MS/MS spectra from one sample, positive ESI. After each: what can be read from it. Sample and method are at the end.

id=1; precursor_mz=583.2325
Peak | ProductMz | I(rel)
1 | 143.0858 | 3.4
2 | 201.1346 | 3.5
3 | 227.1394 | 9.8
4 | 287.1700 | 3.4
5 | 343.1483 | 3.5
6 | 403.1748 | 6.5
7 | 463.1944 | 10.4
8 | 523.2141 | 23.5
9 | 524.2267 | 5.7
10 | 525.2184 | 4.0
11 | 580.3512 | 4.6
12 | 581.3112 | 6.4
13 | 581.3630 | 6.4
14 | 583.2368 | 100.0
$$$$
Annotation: Tentative composition C26H40NaO13+. A better scan would help confirm this. (p = 0.62). Observed at 3.7 min.
Peaks: 583.2368 C26H40NaO13+ (precursor) | 403.1748 C20H28NaO7+ | 343.1483 C18H24NaO5+ | 227.1394 C14H20NaO+ | 143.0858 C11H11+

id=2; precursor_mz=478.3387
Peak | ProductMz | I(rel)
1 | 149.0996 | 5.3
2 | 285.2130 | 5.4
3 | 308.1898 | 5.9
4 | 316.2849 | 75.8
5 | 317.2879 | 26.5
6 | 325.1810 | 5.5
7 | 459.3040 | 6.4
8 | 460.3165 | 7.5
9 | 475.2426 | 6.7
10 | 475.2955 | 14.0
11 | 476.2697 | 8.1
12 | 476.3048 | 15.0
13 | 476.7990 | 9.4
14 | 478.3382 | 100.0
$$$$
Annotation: Tentatively the lipid HexCer 18:0;O2 (C24H47NO8, [M+H]+). A better scan would help confirm this. (p = 0.53). Observed at 3.8 min.
Peaks: 478.3382 C24H48NO8+ (precursor) | 325.1810 C14H29O8+ | 316.2849 C18H38NO3+

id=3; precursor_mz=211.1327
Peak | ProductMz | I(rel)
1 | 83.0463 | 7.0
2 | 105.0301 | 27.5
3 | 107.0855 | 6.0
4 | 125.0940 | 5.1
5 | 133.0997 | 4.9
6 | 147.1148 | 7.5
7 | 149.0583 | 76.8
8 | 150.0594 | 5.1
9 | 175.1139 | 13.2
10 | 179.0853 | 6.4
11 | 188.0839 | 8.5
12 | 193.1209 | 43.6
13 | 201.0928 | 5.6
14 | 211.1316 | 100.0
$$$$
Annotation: Ion formula C12H19O3+; adduct and structure open. A better scan would help confirm this. (p = 0.91). Observed at 3.5 min.
Peaks: 211.1316 C12H19O3+ (precursor) | 193.1209 C12H17O2+ (loss of H2O) | 149.0583 C9H9O2+ (loss of C3H10O) | 147.1148 C11H15+ (loss of CH2O2 + H2O) | 133.0997 C10H13+ (loss of C2H6O3) | 125.0940 C8H13O+ (loss of C4H6O2) | 107.0855 C8H11+

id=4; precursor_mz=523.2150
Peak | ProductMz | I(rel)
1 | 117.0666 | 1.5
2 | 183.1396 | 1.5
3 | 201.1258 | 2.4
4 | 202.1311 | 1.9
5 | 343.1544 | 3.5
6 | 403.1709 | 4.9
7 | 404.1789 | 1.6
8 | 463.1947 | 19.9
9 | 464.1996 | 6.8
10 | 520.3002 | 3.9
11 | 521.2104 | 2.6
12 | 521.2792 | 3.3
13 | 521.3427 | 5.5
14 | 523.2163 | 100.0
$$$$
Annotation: Tentative composition C24H36NaO11+. (p = 0.59). Observed at 3.6 min.

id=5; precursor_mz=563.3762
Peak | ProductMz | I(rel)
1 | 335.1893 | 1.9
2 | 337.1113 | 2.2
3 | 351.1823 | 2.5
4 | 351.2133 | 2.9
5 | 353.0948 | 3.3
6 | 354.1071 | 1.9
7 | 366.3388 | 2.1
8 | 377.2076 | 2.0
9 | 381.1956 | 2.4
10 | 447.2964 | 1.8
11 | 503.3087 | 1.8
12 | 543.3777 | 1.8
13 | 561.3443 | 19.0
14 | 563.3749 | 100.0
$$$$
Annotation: Tentative composition C27H56NaO10+. Another ion of the same compound would help confirm this. Observed at 3.8 min.

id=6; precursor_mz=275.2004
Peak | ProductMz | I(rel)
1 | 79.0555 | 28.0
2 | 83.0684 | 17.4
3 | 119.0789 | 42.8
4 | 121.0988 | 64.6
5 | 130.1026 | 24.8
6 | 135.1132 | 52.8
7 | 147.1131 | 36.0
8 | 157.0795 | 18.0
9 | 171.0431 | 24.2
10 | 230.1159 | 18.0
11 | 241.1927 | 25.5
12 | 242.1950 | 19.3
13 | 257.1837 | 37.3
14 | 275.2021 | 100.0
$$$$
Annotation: Ion formula C18H27O2+; adduct and structure open. A better scan would help confirm this. Much of the strong signal is not assigned to this ion. Observed at 3.5 min.

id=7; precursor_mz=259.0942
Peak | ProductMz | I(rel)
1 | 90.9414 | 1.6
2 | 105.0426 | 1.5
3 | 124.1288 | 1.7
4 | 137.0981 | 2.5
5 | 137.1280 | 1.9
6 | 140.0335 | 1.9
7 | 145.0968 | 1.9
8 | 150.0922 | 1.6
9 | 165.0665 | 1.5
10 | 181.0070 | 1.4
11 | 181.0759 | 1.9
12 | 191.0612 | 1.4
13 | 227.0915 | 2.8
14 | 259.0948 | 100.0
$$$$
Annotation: Tentative composition C13H16NaO4+. A better scan would help confirm this. Observed at 3.5 min.

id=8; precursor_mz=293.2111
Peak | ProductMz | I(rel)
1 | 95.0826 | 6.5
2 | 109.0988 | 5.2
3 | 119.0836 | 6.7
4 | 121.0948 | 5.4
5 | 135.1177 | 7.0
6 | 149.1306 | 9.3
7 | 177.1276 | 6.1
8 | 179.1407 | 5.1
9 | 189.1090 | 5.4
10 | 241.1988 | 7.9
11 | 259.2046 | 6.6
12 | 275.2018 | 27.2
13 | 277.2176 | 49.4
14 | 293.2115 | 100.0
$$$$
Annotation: Ion formula C18H29O3+; adduct and structure open. Observed at 3.7 min.

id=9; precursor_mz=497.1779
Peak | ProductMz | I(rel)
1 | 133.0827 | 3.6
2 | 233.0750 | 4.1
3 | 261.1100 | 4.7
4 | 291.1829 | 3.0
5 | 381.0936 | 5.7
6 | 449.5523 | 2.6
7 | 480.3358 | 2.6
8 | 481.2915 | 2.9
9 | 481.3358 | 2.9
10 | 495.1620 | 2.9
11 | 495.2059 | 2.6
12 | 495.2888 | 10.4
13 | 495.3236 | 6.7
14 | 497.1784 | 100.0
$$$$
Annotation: Ion formula C25H30NaO9+; adduct and structure open. A better scan would help confirm this. Observed at 3.9 min.

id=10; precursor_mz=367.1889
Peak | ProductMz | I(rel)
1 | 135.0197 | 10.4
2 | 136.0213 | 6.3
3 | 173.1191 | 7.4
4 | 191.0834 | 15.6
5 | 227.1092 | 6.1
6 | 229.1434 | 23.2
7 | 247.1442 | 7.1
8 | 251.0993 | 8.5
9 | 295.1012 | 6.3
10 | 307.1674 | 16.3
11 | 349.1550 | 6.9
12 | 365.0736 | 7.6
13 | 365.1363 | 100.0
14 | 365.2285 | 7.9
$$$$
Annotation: Tentative composition C16H32O7P+. A better scan would help confirm this. Observed at 3.9 min.

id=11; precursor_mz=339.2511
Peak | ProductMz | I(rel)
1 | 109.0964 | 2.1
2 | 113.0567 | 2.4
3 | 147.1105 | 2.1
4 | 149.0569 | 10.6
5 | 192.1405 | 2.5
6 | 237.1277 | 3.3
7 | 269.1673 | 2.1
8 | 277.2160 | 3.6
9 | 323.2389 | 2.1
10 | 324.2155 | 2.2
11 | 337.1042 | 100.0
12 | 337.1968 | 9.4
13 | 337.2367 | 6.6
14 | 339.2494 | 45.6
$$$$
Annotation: Tentative composition C18H36NaO4+. A better scan would help confirm this. Much of the strong signal is not assigned to this ion. Observed at 3.6 min.

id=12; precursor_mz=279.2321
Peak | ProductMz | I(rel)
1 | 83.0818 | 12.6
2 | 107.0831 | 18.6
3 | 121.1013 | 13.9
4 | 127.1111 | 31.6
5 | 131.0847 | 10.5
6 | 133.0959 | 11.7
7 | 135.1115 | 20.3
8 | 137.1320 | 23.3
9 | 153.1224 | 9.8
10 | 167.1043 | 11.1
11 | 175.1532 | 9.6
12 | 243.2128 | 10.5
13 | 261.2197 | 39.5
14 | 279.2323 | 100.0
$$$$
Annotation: Ion formula C18H31O2+; adduct and structure open. Observed at 3.8 min.

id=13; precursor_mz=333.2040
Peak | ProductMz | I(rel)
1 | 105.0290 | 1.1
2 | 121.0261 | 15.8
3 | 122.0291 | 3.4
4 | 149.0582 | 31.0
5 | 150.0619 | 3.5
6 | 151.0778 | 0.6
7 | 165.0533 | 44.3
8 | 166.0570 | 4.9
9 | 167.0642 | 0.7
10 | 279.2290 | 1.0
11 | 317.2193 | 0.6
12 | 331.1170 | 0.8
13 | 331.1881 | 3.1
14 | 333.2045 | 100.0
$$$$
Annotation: Tentative composition C20H29O4+. A better scan would help confirm this. (p = 0.87). Observed at 3.7 min.
Peaks: 333.2045 C20H29O4+ (precursor) | 165.0533 C9H9O3+ | 149.0582 C9H9O2+ | 121.0261 C7H5O2+
Chance of each structure for C20H28O4 [M+H]+: CC(C)c1cc2c(c(O)c1O)C1(C)CCCC(C)(C)C1C(O)C2=O: 0.07 | CC(C)c1c(O)c(O)c2c(c1C=O)C(O)C1C(C)(C)CCCC21C: 0.03 | CC(C)c1cc2c(c(O)c1O)CC13CCCC(C)(C)C1C(O)C2O3: 0.03 | other: 0.87

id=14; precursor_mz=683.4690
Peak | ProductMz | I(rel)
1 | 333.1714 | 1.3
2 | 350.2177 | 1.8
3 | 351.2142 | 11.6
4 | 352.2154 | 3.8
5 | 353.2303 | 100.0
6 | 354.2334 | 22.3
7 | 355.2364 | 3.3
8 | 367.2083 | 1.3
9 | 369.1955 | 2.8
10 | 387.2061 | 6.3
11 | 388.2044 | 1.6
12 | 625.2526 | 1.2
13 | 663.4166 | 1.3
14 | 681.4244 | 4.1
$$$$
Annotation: Tentative composition C36H68NaO10+. (p = 0.52). Observed at 3.6 min.

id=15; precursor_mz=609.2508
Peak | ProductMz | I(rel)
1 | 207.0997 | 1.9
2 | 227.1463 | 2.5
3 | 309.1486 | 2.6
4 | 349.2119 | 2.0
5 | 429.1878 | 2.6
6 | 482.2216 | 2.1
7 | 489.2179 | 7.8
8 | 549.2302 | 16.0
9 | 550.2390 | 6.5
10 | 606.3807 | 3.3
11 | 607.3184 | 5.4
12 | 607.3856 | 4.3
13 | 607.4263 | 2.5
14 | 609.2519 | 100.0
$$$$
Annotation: Tentative composition C28H42NaO13+. A better scan would help confirm this. (p = 0.68). Observed at 3.8 min.
Peaks: 609.2519 C28H42NaO13+ (precursor) | 429.1878 C22H30NaO7+ | 349.2119 C22H30NaO2+ | 309.1486 C20H21O3+

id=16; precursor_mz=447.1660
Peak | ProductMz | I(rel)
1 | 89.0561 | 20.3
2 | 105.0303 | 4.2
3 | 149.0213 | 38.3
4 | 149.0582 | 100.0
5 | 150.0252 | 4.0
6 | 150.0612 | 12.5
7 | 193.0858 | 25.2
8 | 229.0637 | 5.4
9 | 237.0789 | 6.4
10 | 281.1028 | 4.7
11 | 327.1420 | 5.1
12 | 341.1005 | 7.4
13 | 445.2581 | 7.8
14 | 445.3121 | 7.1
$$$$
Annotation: Tentative composition C23H27O9+. Class: Benzene and substituted derivatives. (p = 0.90). Observed at 3.7 min.
Peaks: 341.1005 C19H17O6+ | 327.1420 C16H23O7+ | 281.1028 C14H17O6+ | 229.0637 C17H9O+ | 193.0858 C11H13O3+ | 149.0582 C9H9O2+ | 149.0213 C8H5O3+
Chance of each structure for C23H26O9 [M+H]+: O=C(OCCOCCOCCOCCOC(=O)c1ccccc1C(=O)O)c1ccccc1 (in silico): 0.13 | O=C(OCCOCCOC(=O)c1ccccc1C(=O)OCCOCCO)c1ccccc1 (in silico): 0.06 | other: 0.81

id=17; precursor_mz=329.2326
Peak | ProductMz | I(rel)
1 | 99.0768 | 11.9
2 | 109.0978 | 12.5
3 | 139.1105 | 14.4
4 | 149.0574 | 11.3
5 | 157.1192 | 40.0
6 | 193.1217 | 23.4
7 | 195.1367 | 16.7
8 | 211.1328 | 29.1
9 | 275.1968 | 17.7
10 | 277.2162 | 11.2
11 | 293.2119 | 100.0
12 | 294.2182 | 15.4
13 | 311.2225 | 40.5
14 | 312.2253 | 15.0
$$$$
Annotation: Likely formula C18H32O5 ([M+H]+, ion C18H33O5+). (p = 0.82). Observed at 3.6 min.
Peaks: 311.2225 C18H31O4+ (loss of H2O) | 293.2119 C18H29O3+ (loss of 2 H2O) | 275.1968 C18H27O2+ (loss of 3 H2O) | 211.1328 C12H19O3+ | 195.1367 C12H19O2+ | 149.0574 C9H9O2+ | 139.1105 C9H15O+

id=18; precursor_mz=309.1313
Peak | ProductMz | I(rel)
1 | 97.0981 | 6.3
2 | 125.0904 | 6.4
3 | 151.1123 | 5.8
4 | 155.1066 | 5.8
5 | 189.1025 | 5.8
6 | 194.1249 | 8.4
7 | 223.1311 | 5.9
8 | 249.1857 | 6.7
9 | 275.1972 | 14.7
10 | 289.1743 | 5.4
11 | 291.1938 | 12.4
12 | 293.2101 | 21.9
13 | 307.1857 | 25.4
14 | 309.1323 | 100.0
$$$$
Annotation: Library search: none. No confident formula. Precursor loses C3H2O3 to 223.1311. Observed at 3.7 min.

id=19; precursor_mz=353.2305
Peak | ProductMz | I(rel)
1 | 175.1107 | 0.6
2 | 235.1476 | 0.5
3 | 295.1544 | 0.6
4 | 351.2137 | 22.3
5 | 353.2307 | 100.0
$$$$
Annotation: Ion formula C20H33O5+; adduct and structure open. Another ion of the same compound would help confirm this. Observed at 3.5 min.

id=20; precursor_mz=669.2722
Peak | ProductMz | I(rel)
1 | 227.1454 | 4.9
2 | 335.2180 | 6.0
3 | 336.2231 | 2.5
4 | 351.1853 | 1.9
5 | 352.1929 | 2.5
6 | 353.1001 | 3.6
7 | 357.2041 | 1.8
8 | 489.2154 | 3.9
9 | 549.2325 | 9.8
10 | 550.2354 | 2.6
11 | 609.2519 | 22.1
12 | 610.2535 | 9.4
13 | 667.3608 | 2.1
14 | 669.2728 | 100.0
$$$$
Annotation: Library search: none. No confident formula. Precursor loses C2H4O2 to 609.2519. Observed at 3.8 min.

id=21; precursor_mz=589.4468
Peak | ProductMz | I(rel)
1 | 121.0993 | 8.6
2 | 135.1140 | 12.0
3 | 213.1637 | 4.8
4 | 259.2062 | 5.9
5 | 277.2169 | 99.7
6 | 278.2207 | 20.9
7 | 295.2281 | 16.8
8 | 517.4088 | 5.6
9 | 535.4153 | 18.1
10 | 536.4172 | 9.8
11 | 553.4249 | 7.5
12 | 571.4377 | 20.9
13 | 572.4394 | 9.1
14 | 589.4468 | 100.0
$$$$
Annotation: Tentative composition C36H61O6+. A better scan would help confirm this. (p = 0.66). Observed at 3.6 min.
Peaks: 589.4468 C36H61O6+ (precursor) | 571.4377 C36H59O5+ (loss of H2O) | 553.4249 C36H57O4+ (loss of 2 H2O) | 535.4153 C36H55O3+ (loss of 3 H2O) | 295.2281 C18H31O3+ | 277.2169 C18H29O2+ | 259.2062 C18H27O+ | 213.1637 C16H21+ | 121.0993 C9H13+

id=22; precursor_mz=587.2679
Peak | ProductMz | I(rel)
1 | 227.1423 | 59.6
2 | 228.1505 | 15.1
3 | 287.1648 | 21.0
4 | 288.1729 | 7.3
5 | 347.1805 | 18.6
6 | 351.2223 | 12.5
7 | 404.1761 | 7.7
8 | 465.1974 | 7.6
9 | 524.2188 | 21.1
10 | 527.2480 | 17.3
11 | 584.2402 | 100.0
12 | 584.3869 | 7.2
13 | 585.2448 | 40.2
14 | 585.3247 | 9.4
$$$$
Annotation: Ion formula C28H43O13+; adduct and structure open. Another ion of the same compound would help confirm this. Observed at 3.7 min.

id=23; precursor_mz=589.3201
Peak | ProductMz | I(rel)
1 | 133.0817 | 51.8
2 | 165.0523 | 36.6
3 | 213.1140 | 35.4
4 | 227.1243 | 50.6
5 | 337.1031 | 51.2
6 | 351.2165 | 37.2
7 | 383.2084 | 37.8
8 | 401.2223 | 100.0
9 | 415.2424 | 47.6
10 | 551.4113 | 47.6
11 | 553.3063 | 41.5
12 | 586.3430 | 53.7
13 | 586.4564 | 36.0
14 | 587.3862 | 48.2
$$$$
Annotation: Ion formula C29H49O12+; adduct and structure open. A better scan would help confirm this. Much of the strong signal is not assigned to this ion. Observed at 3.9 min.

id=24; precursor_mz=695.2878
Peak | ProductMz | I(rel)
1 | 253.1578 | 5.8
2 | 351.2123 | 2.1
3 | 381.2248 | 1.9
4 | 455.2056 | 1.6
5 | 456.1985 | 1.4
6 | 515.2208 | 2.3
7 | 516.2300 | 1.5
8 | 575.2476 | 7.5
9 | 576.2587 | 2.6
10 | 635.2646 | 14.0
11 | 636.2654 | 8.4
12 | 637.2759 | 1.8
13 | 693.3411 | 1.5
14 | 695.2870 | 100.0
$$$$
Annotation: Tentative composition C32H48NaO15+. A better scan would help confirm this. (p = 0.81). Observed at 3.8 min.
Peaks: 695.2870 C32H48NaO15+ (precursor) | 635.2646 C30H44NaO13+ (loss of C2H4O2) | 515.2208 C26H36NaO9+

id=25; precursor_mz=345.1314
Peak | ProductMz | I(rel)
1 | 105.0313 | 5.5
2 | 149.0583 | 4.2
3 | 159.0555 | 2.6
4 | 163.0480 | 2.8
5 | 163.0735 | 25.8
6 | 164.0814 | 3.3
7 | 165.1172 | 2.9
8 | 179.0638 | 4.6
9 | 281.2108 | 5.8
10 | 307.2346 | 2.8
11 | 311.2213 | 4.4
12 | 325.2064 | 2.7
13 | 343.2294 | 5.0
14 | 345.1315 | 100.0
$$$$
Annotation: Tentative composition C19H21O6+. A better scan would help confirm this. (p = 0.72). Observed at 3.6 min.
Peaks: 345.1315 C19H21O6+ (precursor) | 163.0735 C10H11O2+ | 149.0583 C9H9O2+ | 105.0313 C7H5O+

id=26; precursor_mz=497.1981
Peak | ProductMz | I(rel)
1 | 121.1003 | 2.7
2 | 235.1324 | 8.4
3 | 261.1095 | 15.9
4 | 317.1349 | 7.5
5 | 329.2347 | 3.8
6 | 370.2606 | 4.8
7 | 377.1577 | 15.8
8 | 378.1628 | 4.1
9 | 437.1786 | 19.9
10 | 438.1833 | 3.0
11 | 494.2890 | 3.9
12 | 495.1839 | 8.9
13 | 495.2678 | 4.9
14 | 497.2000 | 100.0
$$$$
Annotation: Tentative composition C22H34NaO11+. A better scan would help confirm this. (p = 0.69). Observed at 3.5 min.
Peaks: 497.2000 C22H34NaO11+ (precursor) | 317.1349 C16H22NaO5+ | 235.1324 C14H19O3+ | 121.1003 C9H13+

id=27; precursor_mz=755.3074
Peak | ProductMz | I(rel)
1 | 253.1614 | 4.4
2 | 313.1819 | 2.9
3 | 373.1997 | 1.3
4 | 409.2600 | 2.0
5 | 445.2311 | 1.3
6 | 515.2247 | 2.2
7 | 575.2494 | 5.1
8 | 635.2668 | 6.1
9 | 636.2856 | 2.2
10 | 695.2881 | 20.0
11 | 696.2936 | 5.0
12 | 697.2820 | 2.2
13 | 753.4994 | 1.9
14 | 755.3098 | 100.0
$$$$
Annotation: Tentative composition C34H52NaO17+. (p = 0.67). Observed at 3.9 min.
Peaks: 755.3098 C34H52NaO17+ (precursor) | 409.2600 C23H37O6+ | 313.1819 C13H29O8+ | 253.1614 C11H25O6+

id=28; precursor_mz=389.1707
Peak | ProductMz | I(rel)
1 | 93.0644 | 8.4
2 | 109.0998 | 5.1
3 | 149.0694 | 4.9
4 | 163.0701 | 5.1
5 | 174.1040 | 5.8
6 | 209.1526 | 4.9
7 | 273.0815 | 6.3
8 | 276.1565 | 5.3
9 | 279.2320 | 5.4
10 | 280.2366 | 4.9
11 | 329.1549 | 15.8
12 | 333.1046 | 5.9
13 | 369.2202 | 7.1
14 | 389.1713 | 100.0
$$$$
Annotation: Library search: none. No confident formula. Precursor loses C4H8 to 333.1046. Observed at 3.9 min.

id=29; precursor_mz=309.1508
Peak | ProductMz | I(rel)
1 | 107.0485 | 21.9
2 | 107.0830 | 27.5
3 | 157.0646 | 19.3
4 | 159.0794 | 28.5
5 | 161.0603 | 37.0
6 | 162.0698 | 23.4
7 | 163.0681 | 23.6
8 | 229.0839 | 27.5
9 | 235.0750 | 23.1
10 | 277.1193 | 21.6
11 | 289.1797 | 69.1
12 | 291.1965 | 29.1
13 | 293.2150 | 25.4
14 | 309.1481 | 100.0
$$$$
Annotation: Ion formula C20H21O3+; adduct and structure open. A better scan would help confirm this. Observed at 3.8 min.

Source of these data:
Organism or sample type: Homo sapiens
MS platform: maXis
Clinical group: healthy
Material: skin
Study: DrugMetabolism
Tags: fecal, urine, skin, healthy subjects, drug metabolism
